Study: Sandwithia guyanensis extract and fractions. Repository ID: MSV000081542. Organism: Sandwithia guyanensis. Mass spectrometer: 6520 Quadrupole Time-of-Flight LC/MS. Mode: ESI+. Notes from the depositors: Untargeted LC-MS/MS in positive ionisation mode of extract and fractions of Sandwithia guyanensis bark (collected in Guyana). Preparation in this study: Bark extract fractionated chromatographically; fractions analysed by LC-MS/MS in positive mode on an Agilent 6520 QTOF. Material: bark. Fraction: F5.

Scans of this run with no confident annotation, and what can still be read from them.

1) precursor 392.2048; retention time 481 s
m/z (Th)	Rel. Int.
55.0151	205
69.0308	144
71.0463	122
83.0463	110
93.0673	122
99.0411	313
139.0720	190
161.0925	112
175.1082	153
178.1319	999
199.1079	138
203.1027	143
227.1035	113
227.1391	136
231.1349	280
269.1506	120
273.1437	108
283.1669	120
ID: By mass alone: 161.0925 C6H13N2O3+. No formula scored well. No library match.

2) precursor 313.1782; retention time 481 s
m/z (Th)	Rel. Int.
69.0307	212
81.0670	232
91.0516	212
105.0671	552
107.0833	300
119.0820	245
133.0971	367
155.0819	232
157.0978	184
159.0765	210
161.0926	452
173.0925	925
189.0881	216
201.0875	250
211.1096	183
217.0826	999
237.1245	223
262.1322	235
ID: Composition C20H25O3+; not identified further. A better scan would help confirm this. Some main peaks are unassigned, so the spectrum may be mixed.

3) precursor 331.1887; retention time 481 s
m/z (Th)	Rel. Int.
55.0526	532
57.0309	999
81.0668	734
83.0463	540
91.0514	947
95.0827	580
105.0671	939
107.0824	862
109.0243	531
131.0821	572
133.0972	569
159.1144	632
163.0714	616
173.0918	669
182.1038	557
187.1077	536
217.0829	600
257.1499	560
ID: Composition C20H27O4+; not identified further. Some main peaks are unassigned, so the spectrum may be mixed.

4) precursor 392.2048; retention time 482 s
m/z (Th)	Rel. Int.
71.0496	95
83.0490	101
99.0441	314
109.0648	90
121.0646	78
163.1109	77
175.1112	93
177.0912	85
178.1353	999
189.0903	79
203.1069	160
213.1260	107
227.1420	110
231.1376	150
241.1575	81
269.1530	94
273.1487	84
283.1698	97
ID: C21H30NO6+; most likely C21H26O6 as [M+NH4]+. No structure assigned.
Peak assignments: 71.0496 C4H7O+ | 83.0490 C5H7O+ | 99.0441 C5H7O2+ | 109.0648 C7H9O+ | 121.0646 C8H9O+ | 163.1109 C11H15O+ | 175.1112 C12H15O+ | 177.0912 C11H13O2+ | 178.1353 C12H18O+• | 189.0903 C12H13O2+ | 203.1069 C13H15O2+ | 231.1376 C15H19O2+ | 269.1530 C18H21O2+ | 273.1487 C17H21O3+ | 283.1698 C19H23O2+

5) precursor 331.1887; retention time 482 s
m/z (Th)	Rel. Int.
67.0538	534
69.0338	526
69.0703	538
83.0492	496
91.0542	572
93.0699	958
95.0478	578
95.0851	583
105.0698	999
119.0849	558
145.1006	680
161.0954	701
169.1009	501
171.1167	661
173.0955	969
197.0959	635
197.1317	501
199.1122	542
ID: C20H27O4+; most likely C20H26O4 as [M+H]+. No structure assigned.
Peak assignments: 67.0538 C5H7+ | 69.0338 C4H5O+ | 69.0703 C5H9+ | 83.0492 C5H7O+ | 91.0542 C7H7+ | 93.0699 C7H9+ | 95.0851 C7H11+ | 105.0698 C8H9+ | 119.0849 C9H11+ | 145.1006 C11H13+ | 161.0954 C11H13O+ | 169.1009 C13H13+ | 171.1167 C13H15+ | 173.0955 C12H13O+ | 197.0959 C14H13O+ | 197.1317 C15H17+ | 199.1122 C14H15O+

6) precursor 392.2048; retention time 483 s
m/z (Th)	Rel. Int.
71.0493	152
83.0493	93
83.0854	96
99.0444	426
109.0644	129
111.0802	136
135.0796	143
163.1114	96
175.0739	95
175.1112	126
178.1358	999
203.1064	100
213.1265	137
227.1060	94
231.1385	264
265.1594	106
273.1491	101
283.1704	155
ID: C21H30NO6+; most likely C21H26O6 as [M+NH4]+. No structure assigned.
Peak assignments: 71.0493 C4H7O+ | 83.0493 C5H7O+ | 83.0854 C6H11+ | 99.0444 C5H7O2+ | 109.0644 C7H9O+ | 111.0802 C7H11O+ | 135.0796 C9H11O+ | 163.1114 C11H15O+ | 175.1112 C12H15O+ | 178.1358 C12H18O+• | 203.1064 C13H15O2+ | 213.1265 C15H17O+ | 227.1060 C15H15O2+ | 231.1385 C15H19O2+ | 265.1594 C19H21O+ | 273.1491 C17H21O3+ | 283.1704 C19H23O2+

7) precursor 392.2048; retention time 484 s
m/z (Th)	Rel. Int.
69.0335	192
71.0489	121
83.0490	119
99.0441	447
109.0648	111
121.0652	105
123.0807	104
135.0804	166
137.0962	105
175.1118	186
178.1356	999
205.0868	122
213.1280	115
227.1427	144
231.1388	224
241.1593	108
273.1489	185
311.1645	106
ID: C21H30NO6+; most likely C21H26O6 as [M+NH4]+. No structure assigned.
Peak assignments: 69.0335 C4H5O+ | 71.0489 C4H7O+ | 83.0490 C5H7O+ | 99.0441 C5H7O2+ | 109.0648 C7H9O+ | 121.0652 C8H9O+ | 123.0807 C8H11O+ | 135.0804 C9H11O+ | 137.0962 C9H13O+ | 175.1118 C12H15O+ | 178.1356 C12H18O+• | 205.0868 C12H13O3+ | 213.1280 C15H17O+ | 227.1427 C16H19O+ | 231.1388 C15H19O2+ | 241.1593 C17H21O+ | 273.1489 C17H21O3+ | 311.1645 C20H23O3+ (CH7NO3 lost)

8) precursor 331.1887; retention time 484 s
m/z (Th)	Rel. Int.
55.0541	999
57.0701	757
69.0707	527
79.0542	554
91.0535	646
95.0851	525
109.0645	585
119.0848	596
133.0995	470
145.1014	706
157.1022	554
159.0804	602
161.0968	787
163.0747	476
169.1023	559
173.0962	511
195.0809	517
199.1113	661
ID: C20H27O4+; most likely C20H26O4 as [M+H]+. No structure assigned.
Peak assignments: 55.0541 C4H7+ | 57.0701 C4H9+ | 69.0707 C5H9+ | 79.0542 C6H7+ | 91.0535 C7H7+ | 95.0851 C7H11+ | 109.0645 C7H9O+ | 119.0848 C9H11+ | 145.1014 C11H13+ | 157.1022 C12H13+ | 159.0804 C11H11O+ | 161.0968 C11H13O+ | 163.0747 C10H11O2+ | 173.0962 C12H13O+ | 199.1113 C14H15O+
